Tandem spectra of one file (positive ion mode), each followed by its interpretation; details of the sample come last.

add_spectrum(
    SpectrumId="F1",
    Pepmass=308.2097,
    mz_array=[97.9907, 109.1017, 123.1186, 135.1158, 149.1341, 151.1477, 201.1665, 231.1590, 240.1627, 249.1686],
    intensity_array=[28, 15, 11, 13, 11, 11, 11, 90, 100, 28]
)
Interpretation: Fragments with one fitting formula: 109.1017 C8H13+. Formula: undetermined. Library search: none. It comes off at 438 s.

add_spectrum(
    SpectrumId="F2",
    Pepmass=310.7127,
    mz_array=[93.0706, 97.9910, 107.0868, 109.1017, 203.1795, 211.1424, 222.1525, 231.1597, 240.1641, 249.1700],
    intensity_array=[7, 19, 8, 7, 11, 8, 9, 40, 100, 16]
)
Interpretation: Fragments with one fitting formula: 109.1017 C8H13+, 93.0706 C7H9+. Formula: undetermined. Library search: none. It comes off at 437 s.

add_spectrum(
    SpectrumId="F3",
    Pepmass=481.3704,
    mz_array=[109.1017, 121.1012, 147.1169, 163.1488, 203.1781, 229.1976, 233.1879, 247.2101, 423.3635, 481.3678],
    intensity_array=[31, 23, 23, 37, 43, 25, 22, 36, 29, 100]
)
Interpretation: Ion C30H50NaO3+, likely [M+Na]+ of C30H50O3; structure open. Confidence 0.85. It comes off at 437 s.
Assigned peaks: 481.3678: precursor; 423.3635: C30H47O+ (loss of H3NaO2); 233.1879: C14H26NaO+; 163.1488: C12H19+; 147.1169: C11H15+; 121.1012: C9H13+; 109.1017: C8H13+

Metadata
Organism: Homo sapiens
Acquired on: maXis
Preparation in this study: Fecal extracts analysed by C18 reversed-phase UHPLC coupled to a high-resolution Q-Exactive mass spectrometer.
Material: feces
Clinical group: Crohn's disease
Data set: IBD Severity Part 2 Human Samples
Tags: Human, IBD, Fecal, Serum
